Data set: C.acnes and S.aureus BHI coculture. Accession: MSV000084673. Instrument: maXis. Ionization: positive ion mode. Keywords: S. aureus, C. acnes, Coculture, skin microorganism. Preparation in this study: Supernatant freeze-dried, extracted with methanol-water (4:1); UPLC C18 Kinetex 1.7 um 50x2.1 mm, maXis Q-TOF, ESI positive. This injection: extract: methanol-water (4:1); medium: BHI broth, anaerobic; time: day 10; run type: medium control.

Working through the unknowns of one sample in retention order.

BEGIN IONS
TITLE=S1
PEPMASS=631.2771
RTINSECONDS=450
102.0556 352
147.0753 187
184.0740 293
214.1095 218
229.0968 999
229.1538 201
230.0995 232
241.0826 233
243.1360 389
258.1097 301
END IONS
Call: Low-mass fragments fit 147.0753 C5H11N2O3+. No formula scored well. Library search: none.

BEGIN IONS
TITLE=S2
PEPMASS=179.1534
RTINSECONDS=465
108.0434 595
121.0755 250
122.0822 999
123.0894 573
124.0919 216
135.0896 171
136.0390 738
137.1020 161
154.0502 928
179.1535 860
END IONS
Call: Tentative composition C11H19N2+. The call may need more than this one scan. Much of the strong signal is not assigned to this ion.

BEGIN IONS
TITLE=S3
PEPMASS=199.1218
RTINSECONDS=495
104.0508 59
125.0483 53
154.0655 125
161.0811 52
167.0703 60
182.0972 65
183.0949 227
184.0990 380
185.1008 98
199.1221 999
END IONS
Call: The ion is C13H15N2+. A better scan would help confirm this.

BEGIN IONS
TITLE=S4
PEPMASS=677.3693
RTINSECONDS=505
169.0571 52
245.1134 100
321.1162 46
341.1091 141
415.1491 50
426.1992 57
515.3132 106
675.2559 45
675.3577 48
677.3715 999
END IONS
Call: Losses from the precursor: C6H10O5 to 515.3132. No formula scored well. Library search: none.

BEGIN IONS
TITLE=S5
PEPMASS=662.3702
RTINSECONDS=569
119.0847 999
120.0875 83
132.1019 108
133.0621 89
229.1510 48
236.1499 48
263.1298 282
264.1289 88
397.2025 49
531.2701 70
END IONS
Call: Low-mass fragments fit 132.1019 C6H14NO2+, 119.0847 C9H11+. No formula scored well. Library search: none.

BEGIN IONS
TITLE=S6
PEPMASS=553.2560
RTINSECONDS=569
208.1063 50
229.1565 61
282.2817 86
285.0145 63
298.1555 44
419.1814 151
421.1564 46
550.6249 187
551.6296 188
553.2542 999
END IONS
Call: No formula scored well. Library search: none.

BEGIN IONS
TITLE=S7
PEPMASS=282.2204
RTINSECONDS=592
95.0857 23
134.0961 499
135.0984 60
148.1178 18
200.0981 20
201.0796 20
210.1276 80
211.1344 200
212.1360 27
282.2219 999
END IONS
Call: [M+H]+ of C20H27N; a weak lead is DBDPA, CC(C)(C)c1ccc(Nc2ccc(C(C)(C)C)cc2)cc1 or something close to it. A better scan would help confirm this. Estimated probability 0.53.
Ranked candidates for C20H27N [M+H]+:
DBDPA, CC(C)(C)c1ccc(Nc2ccc(C(C)(C)C)cc2)cc1 (0.25)
not listed (0.75)
Peaks:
m/z 95.0857 C7H11+
m/z 134.0961 C9H12N+
m/z 210.1276 C15H16N+ (C5H12 lost)
m/z 211.1344 C15H17N+•
m/z 282.2219 C20H28N+ (precursor)

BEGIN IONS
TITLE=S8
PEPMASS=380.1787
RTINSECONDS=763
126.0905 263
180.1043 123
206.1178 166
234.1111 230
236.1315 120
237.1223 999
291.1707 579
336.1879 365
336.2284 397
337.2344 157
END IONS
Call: Losses from the precursor: CO2 to 336.1879. No formula scored well. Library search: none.

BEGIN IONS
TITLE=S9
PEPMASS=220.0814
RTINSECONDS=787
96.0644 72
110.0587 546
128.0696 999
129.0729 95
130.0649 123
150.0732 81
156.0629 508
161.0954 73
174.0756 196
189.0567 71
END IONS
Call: C8H14NO6+; most likely C8H13NO6 as [M+H]+. No structure assigned. Class: Carboxylic acids and derivatives. Estimated probability 0.83.
Peaks:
m/z 110.0587 C6H8NO+
m/z 128.0696 C6H10NO2+ (C2H4O4 lost)
m/z 174.0756 C7H12NO4+ (CH2O2 lost)
